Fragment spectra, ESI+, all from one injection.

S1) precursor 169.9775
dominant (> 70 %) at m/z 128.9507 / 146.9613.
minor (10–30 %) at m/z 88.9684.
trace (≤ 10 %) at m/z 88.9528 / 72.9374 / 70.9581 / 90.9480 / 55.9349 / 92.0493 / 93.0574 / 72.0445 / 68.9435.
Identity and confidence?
Reads as inorganic or metal-containing ion. RT = 4.3 min

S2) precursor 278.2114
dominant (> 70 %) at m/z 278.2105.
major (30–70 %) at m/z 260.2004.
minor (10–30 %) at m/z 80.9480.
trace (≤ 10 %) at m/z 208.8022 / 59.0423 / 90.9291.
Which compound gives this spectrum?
Likely formula C17H27NO2 ([M+H]+, ion C17H28NO2+). RT = 3.8 min.
Ranked candidates for C17H27NO2 [M+H]+: CC1CC(O)C23CC4CN(C)CCC4C2C(=O)CC3C1 10% | CC1CC2CC(=O)C3CCCN4CCCCC23C4(O)C1 5% | something else 85%
Peak formulas, by exact mass: m/z 278.2105 C17H28NO2+ (precursor) | m/z 260.2004 C17H26NO+ (H2O lost)

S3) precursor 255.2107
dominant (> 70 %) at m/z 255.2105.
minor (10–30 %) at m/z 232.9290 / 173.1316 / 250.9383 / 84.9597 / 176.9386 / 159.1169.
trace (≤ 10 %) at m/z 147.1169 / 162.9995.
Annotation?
Ion formula C19H27+; adduct and structure open. This scan alone may not settle the call. RT = 4.0 min

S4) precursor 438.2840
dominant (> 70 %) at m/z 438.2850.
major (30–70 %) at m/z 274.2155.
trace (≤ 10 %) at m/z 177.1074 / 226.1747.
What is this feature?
Tentative composition C24H40NO6+. This scan alone may not settle the call. RT = 3.7 min.
Peak formulas, by exact mass: m/z 438.2850 C24H40NO6+ (precursor) | m/z 274.2155 C18H28NO+

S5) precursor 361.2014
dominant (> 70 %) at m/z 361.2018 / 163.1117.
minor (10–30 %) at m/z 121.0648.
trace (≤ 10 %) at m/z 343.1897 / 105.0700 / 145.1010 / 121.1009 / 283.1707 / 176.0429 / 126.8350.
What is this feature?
Tentatively Cortisone, CC12CCC(=O)C=C1CCC1C2C(=O)CC2(C)C1CCC2(O)C(=O)CO (C21H28O5, [M+H]+). Class: Steroids and steroid derivatives. RT = 3.9 min.
Ranked candidates for C21H28O5 [M+H]+: Cortisone, CC12CCC(=O)C=C1CCC1C2C(=O)CC2(C)C1CCC2(O)C(=O)CO 67% | something else 33%
Peak formulas, by exact mass: m/z 361.2018 C21H29O5+ (precursor) | m/z 343.1897 C21H27O4+ (H2O lost) | m/z 163.1117 C11H15O+ | m/z 145.1010 C11H13+ | m/z 121.1009 C9H13+ | m/z 121.0648 C8H9O+ | m/z 105.0700 C8H9+

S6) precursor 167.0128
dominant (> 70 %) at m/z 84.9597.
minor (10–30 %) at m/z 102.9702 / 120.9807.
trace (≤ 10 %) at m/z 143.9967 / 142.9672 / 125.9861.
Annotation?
Reads as inorganic or metal-containing ion. RT = 3.8 min

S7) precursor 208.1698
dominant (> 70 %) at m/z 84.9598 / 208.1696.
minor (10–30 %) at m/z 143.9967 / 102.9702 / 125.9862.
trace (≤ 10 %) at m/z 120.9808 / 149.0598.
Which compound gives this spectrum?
Tentative composition C13H22NO+. This scan alone may not settle the call. Much of the strong signal is not assigned to this ion. RT = 4.1 min

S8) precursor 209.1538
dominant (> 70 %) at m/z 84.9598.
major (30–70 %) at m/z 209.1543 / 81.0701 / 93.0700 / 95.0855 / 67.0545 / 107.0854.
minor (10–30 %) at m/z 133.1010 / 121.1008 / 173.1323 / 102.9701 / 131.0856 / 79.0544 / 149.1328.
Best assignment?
Ion formula C13H21O2+; adduct and structure open. RT = 4.3 min.
Peak formulas, by exact mass: m/z 209.1543 C13H21O2+ (precursor) | m/z 173.1323 C13H17+ (2 H2O lost) | m/z 149.1328 C11H17+ (C2H4O2 lost) | m/z 133.1010 C10H13+ (C3H8O2 lost) | m/z 131.0856 C10H11+ (C3H10O2 lost) | m/z 121.1008 C9H13+ (C4H8O2 lost) | m/z 107.0854 C8H11+ | m/z 95.0855 C7H11+ | m/z 93.0700 C7H9+ | m/z 81.0701 C6H9+ | m/z 79.0544 C6H7+ | m/z 67.0545 C5H7+

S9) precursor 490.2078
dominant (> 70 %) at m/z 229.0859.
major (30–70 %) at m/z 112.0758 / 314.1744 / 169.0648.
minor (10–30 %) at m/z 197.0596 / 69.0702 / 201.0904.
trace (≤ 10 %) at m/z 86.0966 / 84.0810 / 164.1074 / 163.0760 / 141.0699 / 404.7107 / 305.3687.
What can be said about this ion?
Likely formula C25H31NO9 ([M+H]+, ion C25H32NO9+). RT = 4.1 min.
Ranked candidates for C25H31NO9 [M+H]+: COc1cc(C=CC=CC=CC(=O)N2CCCCC2)ccc1OC1OC(C(=O)O)C(O)C(O)C1O (in silico) 15% | something else 85%
Peak formulas, by exact mass: m/z 314.1744 C19H24NO3+ | m/z 229.0859 C14H13O3+ | m/z 201.0904 C13H13O2+ | m/z 197.0596 C13H9O2+ | m/z 169.0648 C12H9O+ | m/z 164.1074 C10H14NO+ | m/z 163.0760 C10H11O2+ | m/z 141.0699 C11H9+ | m/z 112.0758 C6H10NO+ | m/z 86.0966 C5H12N+ | m/z 84.0810 C5H10N+ | m/z 69.0702 C5H9+

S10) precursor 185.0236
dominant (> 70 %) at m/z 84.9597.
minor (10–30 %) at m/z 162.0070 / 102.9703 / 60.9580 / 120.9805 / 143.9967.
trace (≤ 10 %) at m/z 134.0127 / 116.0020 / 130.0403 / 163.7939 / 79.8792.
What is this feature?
Likely calcium adduct ion: CaC5H9N2O3+. RT = 4.1 min

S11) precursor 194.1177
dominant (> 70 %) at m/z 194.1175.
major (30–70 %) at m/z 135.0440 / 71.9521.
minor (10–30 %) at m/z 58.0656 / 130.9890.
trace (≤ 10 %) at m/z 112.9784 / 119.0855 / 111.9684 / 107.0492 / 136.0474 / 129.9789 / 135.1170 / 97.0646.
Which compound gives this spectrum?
Likely formula C11H16NO2 ([M]+, ion C11H16NO2+). RT = 4.1 min.
Ranked candidates for C11H16NO2 [M]+: (4-carboxyphenyl)methyl-trimethylazanium, C[N+](C)(C)Cc1ccc(C(=O)O)cc1 48% | (3-carboxyphenyl)methyl-trimethylazanium, C[N+](C)(C)Cc1cccc(C(=O)O)c1 3% | something else 49%
Peak formulas, by exact mass: m/z 194.1175 C11H16NO2+ (precursor) | m/z 135.0440 C8H7O2+ (C3H9N lost) | m/z 119.0855 C9H11+ (C2H5NO2 lost) | m/z 107.0492 C7H7O+ (C4H9NO lost) | m/z 58.0656 C3H8N+

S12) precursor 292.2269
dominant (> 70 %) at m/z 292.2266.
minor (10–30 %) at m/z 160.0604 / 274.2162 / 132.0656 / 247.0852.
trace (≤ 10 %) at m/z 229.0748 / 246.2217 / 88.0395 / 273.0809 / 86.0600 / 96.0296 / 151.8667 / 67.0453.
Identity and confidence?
Tentative composition C18H30NO2+. RT = 3.9 min

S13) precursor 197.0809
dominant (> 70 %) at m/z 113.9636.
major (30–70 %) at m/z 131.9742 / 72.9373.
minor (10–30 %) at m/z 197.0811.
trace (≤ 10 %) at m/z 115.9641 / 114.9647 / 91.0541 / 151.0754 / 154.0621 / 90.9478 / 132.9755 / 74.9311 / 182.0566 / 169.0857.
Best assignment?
Likely formula C10H12O4 ([M+H]+, ion C10H13O4+). Much of the strong signal is not assigned to this ion. RT = 4.0 min

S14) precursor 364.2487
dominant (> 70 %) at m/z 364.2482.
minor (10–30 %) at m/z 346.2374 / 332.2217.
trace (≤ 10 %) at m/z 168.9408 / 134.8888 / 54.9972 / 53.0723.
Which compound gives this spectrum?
Tentative composition C21H34NO4+. RT = 4.1 min.
Ranked candidates for C21H33NO4 [M+H]+: COc1cc2c(cc1OCCCO)CCN1CC(CC(C)C)C(O)CC21 11% | Cardiopetalidine, CCN1CC2(C)CCC(O)C34C5CC6CCC(O)(C5C6O)C(O)(CC23)C14 3% | something else 86%
Peak formulas, by exact mass: m/z 364.2482 C21H34NO4+ (precursor) | m/z 346.2374 C21H32NO3+ (H2O lost) | m/z 332.2217 C20H30NO3+ (CH4O lost)

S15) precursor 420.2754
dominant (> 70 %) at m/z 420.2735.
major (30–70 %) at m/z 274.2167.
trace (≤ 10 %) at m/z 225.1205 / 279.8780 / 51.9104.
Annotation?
Ion formula C24H38NO5+; adduct and structure open. This scan alone may not settle the call. RT = 4.1 min.
Peak formulas, by exact mass: m/z 420.2735 C24H38NO5+ (precursor) | m/z 274.2167 C18H28NO+

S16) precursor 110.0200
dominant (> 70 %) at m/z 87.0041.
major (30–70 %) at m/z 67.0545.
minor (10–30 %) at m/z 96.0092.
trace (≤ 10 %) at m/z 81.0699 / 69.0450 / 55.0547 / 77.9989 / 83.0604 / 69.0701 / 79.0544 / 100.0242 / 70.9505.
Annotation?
No confident formula. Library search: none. RT = 3.9 min

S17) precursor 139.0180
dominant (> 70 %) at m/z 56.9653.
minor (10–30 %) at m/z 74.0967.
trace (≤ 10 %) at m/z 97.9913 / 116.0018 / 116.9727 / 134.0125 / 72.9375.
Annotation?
Reads as inorganic or metal-containing ion. RT = 4.1 min

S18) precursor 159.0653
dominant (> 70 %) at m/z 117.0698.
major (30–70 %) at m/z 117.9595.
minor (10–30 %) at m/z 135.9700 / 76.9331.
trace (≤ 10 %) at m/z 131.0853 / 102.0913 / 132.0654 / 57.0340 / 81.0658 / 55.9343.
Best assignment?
Reads as inorganic or metal-containing ion. This scan alone may not settle the call. RT = 3.8 min

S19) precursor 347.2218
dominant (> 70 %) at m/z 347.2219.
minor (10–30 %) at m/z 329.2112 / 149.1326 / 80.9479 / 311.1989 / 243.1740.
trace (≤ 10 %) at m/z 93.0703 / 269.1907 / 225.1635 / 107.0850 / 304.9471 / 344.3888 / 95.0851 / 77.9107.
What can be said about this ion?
Ion formula C21H31O4+; adduct and structure open. RT = 3.7 min.
Ranked candidates: Tetrahydrocortisone, CC12CCC(O)CC1CCC1C2C(=O)CC2(C)C1CCC2(O)C(=O)CO as [M+H-H2O]+ 30% | CC12CCCC=C1CCC1C2C(=O)CC2(C)C1CCC2(O)C(=O)CO as [M+H]+ 25% | 2beta,21-Dihydroxypregn-4-ene-3,20-dione, CC12CC(O)C(=O)C=C1CCC1C2CCC2(C)C(C(=O)CO)CCC12 as [M+H]+ 6% | CC12CCCC1C1CCC3=CC(=O)C(C(=O)CO)CC3(CO)C1CC2 as [M+H]+ 5% | something else 34%
Peak formulas, by exact mass: m/z 347.2219 C21H31O4+ (precursor) | m/z 329.2112 C21H29O3+ (H2O lost) | m/z 269.1907 C19H25O+ (C2H6O3 lost) | m/z 243.1740 C17H23O+ | m/z 225.1635 C17H21+ | m/z 149.1326 C11H17+ | m/z 107.0850 C8H11+ | m/z 95.0851 C7H11+ | m/z 93.0703 C7H9+

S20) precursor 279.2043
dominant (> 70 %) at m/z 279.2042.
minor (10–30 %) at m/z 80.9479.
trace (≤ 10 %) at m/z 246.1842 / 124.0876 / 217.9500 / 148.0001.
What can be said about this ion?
Tentative composition C14H28N2NaO2+. Another ion of the same compound would help confirm this. RT = 4.1 min

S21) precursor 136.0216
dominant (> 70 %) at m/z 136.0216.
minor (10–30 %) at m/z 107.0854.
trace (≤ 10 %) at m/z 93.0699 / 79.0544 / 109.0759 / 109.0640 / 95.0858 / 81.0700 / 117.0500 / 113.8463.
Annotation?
Tentative composition C7H6NS+. RT = 3.9 min

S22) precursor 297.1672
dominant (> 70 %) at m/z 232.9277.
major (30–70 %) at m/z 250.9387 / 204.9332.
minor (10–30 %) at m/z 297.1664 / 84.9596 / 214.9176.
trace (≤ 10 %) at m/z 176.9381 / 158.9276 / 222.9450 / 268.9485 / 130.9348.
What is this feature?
Reads as inorganic or metal-containing ion. RT = 4.0 min

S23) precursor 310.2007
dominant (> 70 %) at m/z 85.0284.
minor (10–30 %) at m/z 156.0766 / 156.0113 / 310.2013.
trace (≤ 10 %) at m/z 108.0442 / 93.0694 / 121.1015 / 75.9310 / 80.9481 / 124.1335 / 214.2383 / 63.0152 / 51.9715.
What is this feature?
Tentative composition C17H28NO4+. The call may need more than this one scan. RT = 3.9 min.
Peak formulas, by exact mass: m/z 310.2013 C17H28NO4+ (precursor) | m/z 121.1015 C9H13+ | m/z 108.0442 C6H6NO+ | m/z 93.0694 C7H9+ | m/z 85.0284 C4H5O2+

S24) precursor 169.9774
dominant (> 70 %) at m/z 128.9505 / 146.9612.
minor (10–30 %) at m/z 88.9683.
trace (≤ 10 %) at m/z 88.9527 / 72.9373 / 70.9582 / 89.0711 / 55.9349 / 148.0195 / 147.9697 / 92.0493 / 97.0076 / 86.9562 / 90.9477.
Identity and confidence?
Reads as inorganic or metal-containing ion. RT = 3.8 min

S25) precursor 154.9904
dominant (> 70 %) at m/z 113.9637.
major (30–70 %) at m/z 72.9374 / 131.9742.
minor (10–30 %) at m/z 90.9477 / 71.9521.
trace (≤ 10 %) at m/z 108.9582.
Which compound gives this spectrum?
Reads as inorganic or metal-containing ion. RT = 4.0 min

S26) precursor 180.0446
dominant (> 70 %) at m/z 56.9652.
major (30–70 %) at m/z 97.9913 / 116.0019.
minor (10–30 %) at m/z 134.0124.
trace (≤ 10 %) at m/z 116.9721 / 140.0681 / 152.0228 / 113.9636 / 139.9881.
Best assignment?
Likely calcium adduct ion: CaC6H10N3O+. RT = 4.0 min

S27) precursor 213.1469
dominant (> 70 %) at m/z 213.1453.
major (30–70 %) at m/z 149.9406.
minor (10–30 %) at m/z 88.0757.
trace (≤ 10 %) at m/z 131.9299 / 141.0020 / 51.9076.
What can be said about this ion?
Reads as inorganic or metal-containing ion. This scan alone may not settle the call. RT = 4.0 min

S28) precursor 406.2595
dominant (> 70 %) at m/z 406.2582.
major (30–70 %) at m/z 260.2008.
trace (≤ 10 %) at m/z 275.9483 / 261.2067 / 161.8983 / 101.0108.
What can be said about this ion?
Tentative composition C23H36NO5+. This scan alone may not settle the call. RT = 4.0 min.
Peak formulas, by exact mass: m/z 406.2582 C23H36NO5+ (precursor) | m/z 260.2008 C17H26NO+

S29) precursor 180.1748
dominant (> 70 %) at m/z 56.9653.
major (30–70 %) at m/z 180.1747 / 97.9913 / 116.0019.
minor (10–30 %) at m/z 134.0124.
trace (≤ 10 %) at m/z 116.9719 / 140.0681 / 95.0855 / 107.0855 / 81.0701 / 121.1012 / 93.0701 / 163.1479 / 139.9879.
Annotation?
Ion formula C12H22N+; adduct and structure open. May be an in-source fragment. Much of the strong signal is not assigned to this ion. RT = 4.3 min

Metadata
Sample origin: Homo sapiens
Mass spectrometer: Q Exactive
Preparation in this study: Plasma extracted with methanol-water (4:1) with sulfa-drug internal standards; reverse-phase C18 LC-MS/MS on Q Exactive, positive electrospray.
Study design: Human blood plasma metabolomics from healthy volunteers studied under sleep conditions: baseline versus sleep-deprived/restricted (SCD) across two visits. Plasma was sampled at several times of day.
Time: Visit1
Method: C18 positive mode Q Exactive
Clinical group: sleep deprivation
Material: blood plasma
Extract: methanol-water (4:1)
Sampling clock time: 17:20
Dataset: ONR Primary - Human-Plasma
